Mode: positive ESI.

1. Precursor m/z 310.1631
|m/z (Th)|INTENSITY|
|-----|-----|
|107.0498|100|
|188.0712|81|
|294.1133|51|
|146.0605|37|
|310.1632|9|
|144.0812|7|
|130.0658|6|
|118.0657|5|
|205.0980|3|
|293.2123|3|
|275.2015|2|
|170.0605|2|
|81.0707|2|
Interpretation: C14H25NNaO5+; most likely C14H25NO5 as [M+Na]+. No structure assigned. Another ion of the same compound would help confirm this. RT = 11.3 min.
Assigned peaks: m/z 107.0498 C7H7O+; m/z 118.0657 C8H8N+; m/z 130.0658 C9H8N+; m/z 144.0812 C10H10N+; m/z 146.0605 C9H8NO+; m/z 310.1632 precursor

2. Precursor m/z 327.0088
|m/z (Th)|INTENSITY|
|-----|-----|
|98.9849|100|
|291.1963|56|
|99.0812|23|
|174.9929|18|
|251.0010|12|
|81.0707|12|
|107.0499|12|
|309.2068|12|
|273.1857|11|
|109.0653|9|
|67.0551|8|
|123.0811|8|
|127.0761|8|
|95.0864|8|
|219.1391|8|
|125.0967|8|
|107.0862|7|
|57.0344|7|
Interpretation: C9H19Cl3O4P+; most likely C9H18Cl3O4P as [M+H]+. No structure assigned. RT = 11.1 min

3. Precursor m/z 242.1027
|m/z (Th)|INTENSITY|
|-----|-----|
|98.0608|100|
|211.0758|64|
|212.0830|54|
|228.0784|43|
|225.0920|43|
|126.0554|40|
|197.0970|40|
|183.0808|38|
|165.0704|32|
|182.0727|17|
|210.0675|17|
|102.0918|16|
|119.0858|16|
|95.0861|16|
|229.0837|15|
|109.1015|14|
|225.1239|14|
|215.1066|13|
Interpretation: Ion formula probably C11H16NO5+. Much of the strong signal is not assigned to this ion. RT = 11.3 min

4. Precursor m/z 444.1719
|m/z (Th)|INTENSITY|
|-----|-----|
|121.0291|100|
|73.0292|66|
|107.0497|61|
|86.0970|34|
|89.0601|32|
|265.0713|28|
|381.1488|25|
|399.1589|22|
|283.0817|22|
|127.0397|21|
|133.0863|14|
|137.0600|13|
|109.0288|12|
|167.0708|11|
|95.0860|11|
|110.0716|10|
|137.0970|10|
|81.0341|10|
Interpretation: Small ions: 137.0970 C9H13O+, 133.0863 C6H13O3+, 127.0397 C6H7O3+, 110.0716 C5H8N3+, 109.0288 C6H5O2+, 107.0497 C7H7O+, 95.0860 C7H11+, 89.0601 C4H9O2+, 86.0970 C5H12N+, 81.0341 C5H5O+, 73.0292 C3H5O2+. Often a marker: 89.0601 (polyethylene glycol unit), 86.0970 (leucine or isoleucine immonium); isomers are possible. RT = 11.6 min

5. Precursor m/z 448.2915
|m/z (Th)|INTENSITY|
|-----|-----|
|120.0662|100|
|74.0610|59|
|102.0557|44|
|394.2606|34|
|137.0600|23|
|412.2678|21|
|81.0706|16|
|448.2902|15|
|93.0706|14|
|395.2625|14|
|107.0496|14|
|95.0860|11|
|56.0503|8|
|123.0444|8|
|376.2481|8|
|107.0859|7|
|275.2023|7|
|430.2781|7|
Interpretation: C22H42NO8+; most likely C22H41NO8 as [M+H]+. No structure assigned. RT = 11.0 min.
Assigned peaks: m/z 56.0503 C3H6N+; m/z 74.0610 C3H8NO+; m/z 81.0706 C6H9+; m/z 93.0706 C7H9+; m/z 95.0860 C7H11+; m/z 102.0557 C4H8NO2+; m/z 107.0496 C7H7O+; m/z 107.0859 C8H11+; m/z 120.0662 C4H10NO3+; m/z 123.0444 C7H7O2+; m/z 137.0600 C8H9O2+; m/z 394.2606 C22H36NO5+ loss of 3 H2O; m/z 448.2902 precursor

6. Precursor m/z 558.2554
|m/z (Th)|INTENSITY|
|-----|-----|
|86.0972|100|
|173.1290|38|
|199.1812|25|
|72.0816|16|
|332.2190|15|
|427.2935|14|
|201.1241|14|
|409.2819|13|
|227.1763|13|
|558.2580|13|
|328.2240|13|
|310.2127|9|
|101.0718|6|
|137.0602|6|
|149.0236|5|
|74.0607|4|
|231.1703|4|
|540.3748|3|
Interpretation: Small ions: 173.1290 C8H17N2O2+, 101.0718 C4H9N2O+, 86.0972 C5H12N+, 72.0816 C4H10N+. Often a marker: 86.0972 (leucine or isoleucine immonium); isomers are possible. RT = 11.5 min

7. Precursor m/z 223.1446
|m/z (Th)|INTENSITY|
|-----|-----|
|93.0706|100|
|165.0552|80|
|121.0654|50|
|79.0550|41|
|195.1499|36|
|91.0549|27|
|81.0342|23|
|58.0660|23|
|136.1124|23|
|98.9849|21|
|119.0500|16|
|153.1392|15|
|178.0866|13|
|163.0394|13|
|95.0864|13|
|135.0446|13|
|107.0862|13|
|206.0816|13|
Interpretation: Ion formula probably C12H19N2O2+. The call may need more than this one scan. RT = 11.0 min.
Assigned peaks: m/z 58.0660 C3H8N+; m/z 79.0550 C6H7+; m/z 81.0342 C5H5O+; m/z 91.0549 C7H7+; m/z 93.0706 C7H9+; m/z 95.0864 C7H11+; m/z 107.0862 C8H11+; m/z 119.0500 C8H7O+; m/z 121.0654 C8H9O+; m/z 135.0446 C8H7O2+ loss of C4H12N2; m/z 136.1124 C9H14N+ loss of C3H5NO2; m/z 153.1392 C9H17N2+ loss of C3H2O2; m/z 178.0866 C10H12NO2+ loss of C2H7N; m/z 195.1499 C11H19N2O+ loss of CO

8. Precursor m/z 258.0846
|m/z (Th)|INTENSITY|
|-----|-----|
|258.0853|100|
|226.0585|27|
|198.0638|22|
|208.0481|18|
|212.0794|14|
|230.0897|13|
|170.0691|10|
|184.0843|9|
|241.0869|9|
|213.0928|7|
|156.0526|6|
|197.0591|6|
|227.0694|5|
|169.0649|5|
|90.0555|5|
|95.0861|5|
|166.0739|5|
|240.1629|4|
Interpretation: Composition C15H13O4+; not identified further. What was isolated is the M+1 isotope of that ion. RT = 11.2 min

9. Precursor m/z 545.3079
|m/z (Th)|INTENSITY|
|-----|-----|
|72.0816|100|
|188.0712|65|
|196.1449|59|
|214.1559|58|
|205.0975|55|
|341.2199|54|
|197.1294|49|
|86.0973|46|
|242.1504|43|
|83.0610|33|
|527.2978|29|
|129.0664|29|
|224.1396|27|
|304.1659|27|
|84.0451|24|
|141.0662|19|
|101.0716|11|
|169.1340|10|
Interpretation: Small ions: 169.1340 C9H17N2O+, 141.0662 C6H9N2O2+, 129.0664 C5H9N2O2+, 101.0716 C4H9N2O+, 86.0973 C5H12N+, 84.0451 C4H6NO+, 83.0610 C4H7N2+, 72.0816 C4H10N+. Often a marker: 86.0973 (leucine or isoleucine immonium), 84.0451 (glutamate or glutamine fragment); isomers are possible. RT = 11.3 min

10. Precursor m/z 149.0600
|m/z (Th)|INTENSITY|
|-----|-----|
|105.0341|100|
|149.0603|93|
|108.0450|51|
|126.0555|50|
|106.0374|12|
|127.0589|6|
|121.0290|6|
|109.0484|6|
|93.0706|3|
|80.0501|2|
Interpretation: Composition C9H9O2+; not identified further. RT = 11.7 min

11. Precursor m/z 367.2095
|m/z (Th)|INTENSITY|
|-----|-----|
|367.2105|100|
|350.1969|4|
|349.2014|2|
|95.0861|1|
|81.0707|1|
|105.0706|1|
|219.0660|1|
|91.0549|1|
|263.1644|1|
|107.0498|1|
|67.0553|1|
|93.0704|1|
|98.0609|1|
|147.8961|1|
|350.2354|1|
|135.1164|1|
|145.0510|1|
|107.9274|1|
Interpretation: Ion formula probably C18H32NaO6+. RT = 11.6 min.
Assigned peaks: m/z 67.0553 C5H7+; m/z 81.0707 C6H9+; m/z 91.0549 C7H7+; m/z 93.0704 C7H9+; m/z 95.0861 C7H11+; m/z 105.0706 C8H9+; m/z 107.0498 C7H7O+; m/z 145.0510 C6H9O4+; m/z 349.2014 C18H30NaO5+ loss of H2O; m/z 367.2105 precursor

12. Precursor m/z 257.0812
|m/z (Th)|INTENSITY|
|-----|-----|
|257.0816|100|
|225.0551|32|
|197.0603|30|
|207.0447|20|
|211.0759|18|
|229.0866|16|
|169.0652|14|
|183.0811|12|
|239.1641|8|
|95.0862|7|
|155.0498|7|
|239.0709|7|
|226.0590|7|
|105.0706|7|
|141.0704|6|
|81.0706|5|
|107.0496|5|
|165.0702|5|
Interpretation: C15H13O4+; most likely C15H12O4 as [M+H]+. No structure assigned. RT = 11.2 min.
Assigned peaks: m/z 105.0706 C8H9+; m/z 107.0496 C7H7O+; m/z 141.0704 C11H9+; m/z 155.0498 C11H7O+; m/z 165.0702 C13H9+ loss of C2H4O4; m/z 169.0652 C12H9O+ loss of C3H4O3; m/z 183.0811 C13H11O+ loss of C2H2O3; m/z 197.0603 C13H9O2+ loss of C2H4O2; m/z 211.0759 C14H11O2+ loss of CH2O2; m/z 225.0551 C14H9O3+ loss of CH4O; m/z 229.0866 C14H13O3+ loss of CO; m/z 239.0709 C15H11O3+ loss of H2O; m/z 257.0816 precursor

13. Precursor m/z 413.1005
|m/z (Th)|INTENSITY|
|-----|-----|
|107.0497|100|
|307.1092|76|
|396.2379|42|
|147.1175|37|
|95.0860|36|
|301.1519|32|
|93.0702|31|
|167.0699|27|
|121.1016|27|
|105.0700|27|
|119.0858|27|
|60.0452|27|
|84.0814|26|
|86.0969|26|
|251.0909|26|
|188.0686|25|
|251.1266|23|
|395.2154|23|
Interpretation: Small ions: 147.1175 C11H15+, 121.1016 C9H13+, 119.0858 C9H11+, 107.0497 C7H7O+, 105.0700 C8H9+, 95.0860 C7H11+, 93.0702 C7H9+, 86.0969 C5H12N+, 84.0814 C5H10N+. Often a marker: 86.0969 (leucine or isoleucine immonium), 84.0814 (lysine or pipecolate immonium); isomers are possible. RT = 11.4 min

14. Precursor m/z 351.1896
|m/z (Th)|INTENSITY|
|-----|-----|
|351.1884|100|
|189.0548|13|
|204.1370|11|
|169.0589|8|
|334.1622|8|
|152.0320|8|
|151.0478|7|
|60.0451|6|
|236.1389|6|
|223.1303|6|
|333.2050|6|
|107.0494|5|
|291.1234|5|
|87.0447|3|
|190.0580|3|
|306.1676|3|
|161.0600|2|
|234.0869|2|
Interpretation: Small ions: 107.0494 C7H7O+, 87.0447 C4H7O2+, 60.0451 C2H6NO+. RT = 11.0 min

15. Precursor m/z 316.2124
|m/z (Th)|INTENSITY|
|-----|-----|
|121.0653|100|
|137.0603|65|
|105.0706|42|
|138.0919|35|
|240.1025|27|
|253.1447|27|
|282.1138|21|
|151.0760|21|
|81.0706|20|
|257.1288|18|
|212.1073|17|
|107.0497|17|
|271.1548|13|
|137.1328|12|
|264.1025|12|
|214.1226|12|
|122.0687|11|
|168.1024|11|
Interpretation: Mass differences fit C2H7N to 271.1548. Tentative formulas, best first: C16H30NO5+, score 0.56. If right, neutral C16H29NO5, [M+H]+. If C16H30NO5+: fragment formulas: 271.1548 C14H23O5+, 253.1447 C14H21O4+, 168.1024 C9H14NO2+, 151.0760 C9H11O2+, 138.0919 C8H12NO+, 137.1328 C10H17+, 137.0603 C8H9O2+, 121.0653 C8H9O+, 107.0497 C7H7O+, 105.0706 C8H9+, 81.0706 C6H9+. RT = 11.2 min

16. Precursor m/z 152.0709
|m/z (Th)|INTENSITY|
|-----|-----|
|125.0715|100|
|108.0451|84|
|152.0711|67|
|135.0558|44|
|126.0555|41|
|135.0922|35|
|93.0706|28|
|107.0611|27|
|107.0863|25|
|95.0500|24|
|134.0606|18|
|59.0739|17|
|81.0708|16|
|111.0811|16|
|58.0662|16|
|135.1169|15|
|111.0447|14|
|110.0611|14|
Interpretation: Composition C8H10NO2+; not identified further. RT = 11.6 min

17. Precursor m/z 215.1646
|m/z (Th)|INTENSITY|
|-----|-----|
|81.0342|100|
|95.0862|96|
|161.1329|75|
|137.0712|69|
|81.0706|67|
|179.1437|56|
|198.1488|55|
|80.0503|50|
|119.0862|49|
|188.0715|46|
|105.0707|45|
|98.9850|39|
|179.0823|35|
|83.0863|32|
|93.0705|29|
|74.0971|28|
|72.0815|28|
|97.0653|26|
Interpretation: C12H23O3+; most likely C12H22O3 as [M+H]+. No structure assigned. RT = 11.2 min.
Assigned peaks: m/z 81.0342 C5H5O+; m/z 81.0706 C6H9+; m/z 83.0863 C6H11+; m/z 93.0705 C7H9+; m/z 95.0862 C7H11+; m/z 97.0653 C6H9O+; m/z 105.0707 C8H9+; m/z 119.0862 C9H11+ loss of C3H12O3; m/z 161.1329 C12H17+ loss of 3 H2O; m/z 179.1437 C12H19O+ loss of 2 H2O

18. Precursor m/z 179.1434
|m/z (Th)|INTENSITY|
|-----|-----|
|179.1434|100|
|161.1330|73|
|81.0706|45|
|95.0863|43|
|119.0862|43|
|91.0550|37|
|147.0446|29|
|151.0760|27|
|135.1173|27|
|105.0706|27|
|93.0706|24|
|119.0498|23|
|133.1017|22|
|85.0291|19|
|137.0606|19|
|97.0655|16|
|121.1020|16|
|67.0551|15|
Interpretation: Composition C12H19O+; not identified further. This scan alone may not settle the call. RT = 11.2 min.
Assigned peaks: m/z 67.0551 C5H7+; m/z 81.0706 C6H9+ loss of C6H10O; m/z 91.0550 C7H7+ loss of C5H12O; m/z 93.0706 C7H9+ loss of C5H10O; m/z 95.0863 C7H11+ loss of C5H8O; m/z 97.0655 C6H9O+ loss of C6H10; m/z 105.0706 C8H9+ loss of C4H10O; m/z 119.0862 C9H11+ loss of C3H8O; m/z 121.1020 C9H13+ loss of C3H6O; m/z 133.1017 C10H13+ loss of C2H6O; m/z 135.1173 C10H15+ loss of C2H4O; m/z 161.1330 C12H17+ loss of H2O; m/z 179.1434 precursor

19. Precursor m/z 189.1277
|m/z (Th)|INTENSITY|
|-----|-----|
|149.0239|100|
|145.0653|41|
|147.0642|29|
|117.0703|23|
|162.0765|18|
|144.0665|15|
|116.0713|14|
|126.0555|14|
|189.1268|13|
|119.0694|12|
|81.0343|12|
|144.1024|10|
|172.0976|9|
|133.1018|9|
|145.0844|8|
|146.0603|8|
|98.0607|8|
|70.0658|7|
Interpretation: Composition C13H17O+; not identified further. Another ion of the same compound would help confirm this. Much of the strong signal is not assigned to this ion. RT = 11.3 min

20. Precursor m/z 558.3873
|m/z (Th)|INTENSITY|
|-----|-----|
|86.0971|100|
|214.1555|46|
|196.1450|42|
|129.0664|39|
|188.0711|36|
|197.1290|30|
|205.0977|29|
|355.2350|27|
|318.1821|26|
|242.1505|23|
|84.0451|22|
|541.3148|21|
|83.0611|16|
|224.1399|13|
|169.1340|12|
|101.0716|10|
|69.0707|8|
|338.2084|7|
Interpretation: Small ions: 169.1340 C9H17N2O+, 129.0664 C5H9N2O2+, 101.0716 C4H9N2O+, 86.0971 C5H12N+, 84.0451 C4H6NO+, 83.0611 C4H7N2+, 69.0707 C5H9+. Often a marker: 86.0971 (leucine or isoleucine immonium), 84.0451 (glutamate or glutamine fragment); isomers are possible. Tentative formulas, best first: C27H52N5O7+, score 0.24. RT = 11.6 min

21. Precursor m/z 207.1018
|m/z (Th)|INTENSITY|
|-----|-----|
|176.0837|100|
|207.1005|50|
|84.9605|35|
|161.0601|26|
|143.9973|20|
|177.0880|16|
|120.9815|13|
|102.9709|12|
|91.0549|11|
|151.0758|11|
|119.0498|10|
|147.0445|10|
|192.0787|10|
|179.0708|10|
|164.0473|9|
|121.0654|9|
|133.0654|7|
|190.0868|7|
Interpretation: Mass differences fit C2H6O to 161.0601. Small ions: 121.0654 C8H9O+, 91.0549 C7H7+. RT = 11.6 min

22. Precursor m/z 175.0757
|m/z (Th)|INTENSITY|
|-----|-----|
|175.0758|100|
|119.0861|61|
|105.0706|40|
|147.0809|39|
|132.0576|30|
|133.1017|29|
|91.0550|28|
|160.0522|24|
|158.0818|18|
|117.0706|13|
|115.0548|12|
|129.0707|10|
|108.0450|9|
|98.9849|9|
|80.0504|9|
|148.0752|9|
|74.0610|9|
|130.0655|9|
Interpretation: Mass differences fit CO to 147.0809, CH2O2 to 129.0707, C2H4O2 to 115.0548. Small ions: 147.0809 C10H11O+, 130.0655 C9H8N+, 129.0707 C10H9+, 119.0861 C9H11+, 117.0706 C9H9+, 115.0548 C9H7+, 108.0450 C6H6NO+, 105.0706 C8H9+, 91.0550 C7H7+, 80.0504 C5H6N+. Often a marker: 91.0550 (benzyl or tropylium); isomers are possible. RT = 11.1 min

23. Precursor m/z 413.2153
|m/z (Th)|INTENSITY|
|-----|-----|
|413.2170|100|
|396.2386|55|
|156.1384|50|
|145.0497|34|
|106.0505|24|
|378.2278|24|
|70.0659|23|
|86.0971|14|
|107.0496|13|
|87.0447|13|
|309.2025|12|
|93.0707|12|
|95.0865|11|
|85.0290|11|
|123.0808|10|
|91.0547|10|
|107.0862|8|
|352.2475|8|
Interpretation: Small ions: 123.0808 C8H11O+, 107.0862 C8H11+, 107.0496 C7H7O+, 106.0505 C3H8NO3+, 95.0865 C7H11+, 93.0707 C7H9+, 91.0547 C7H7+, 87.0447 C4H7O2+, 86.0971 C5H12N+, 85.0290 C4H5O2+, 70.0659 C4H8N+. Often a marker: 91.0547 (benzyl or tropylium), 86.0971 (leucine or isoleucine immonium), 70.0659 (proline immonium); isomers are possible. RT = 10.9 min

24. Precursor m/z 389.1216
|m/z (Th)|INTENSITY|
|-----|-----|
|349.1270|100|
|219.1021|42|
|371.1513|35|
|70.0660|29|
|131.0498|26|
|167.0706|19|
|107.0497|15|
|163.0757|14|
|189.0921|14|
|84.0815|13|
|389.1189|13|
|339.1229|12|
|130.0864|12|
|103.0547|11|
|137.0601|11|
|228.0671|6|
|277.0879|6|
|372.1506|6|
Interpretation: Small ions: 107.0497 C7H7O+, 103.0547 C8H7+, 84.0815 C5H10N+, 70.0660 C4H8N+. Often a marker: 70.0660 (proline immonium); isomers are possible. RT = 11.2 min

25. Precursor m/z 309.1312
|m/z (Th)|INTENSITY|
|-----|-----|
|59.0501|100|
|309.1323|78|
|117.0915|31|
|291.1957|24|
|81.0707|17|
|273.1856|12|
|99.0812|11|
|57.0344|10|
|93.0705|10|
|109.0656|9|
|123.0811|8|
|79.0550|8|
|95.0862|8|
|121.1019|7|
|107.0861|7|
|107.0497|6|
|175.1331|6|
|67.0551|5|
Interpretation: C14H22NaO6+; most likely C14H22O6 as [M+Na]+. No structure assigned. Another ion of the same compound would help confirm this. RT = 11.7 min.
Assigned peaks: m/z 57.0344 C3H5O+; m/z 59.0501 C3H7O+; m/z 67.0551 C5H7+; m/z 79.0550 C6H7+; m/z 81.0707 C6H9+; m/z 93.0705 C7H9+; m/z 95.0862 C7H11+; m/z 99.0812 C6H11O+; m/z 107.0497 C7H7O+; m/z 107.0861 C8H11+; m/z 109.0656 C7H9O+; m/z 117.0915 C6H13O2+; m/z 121.1019 C9H13+; m/z 123.0811 C8H11O+; m/z 175.1331 C9H19O3+; m/z 309.1323 precursor

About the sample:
Source: Cyrtopodium glutiniferum
Instrument: Q Exactive Plus
Preparation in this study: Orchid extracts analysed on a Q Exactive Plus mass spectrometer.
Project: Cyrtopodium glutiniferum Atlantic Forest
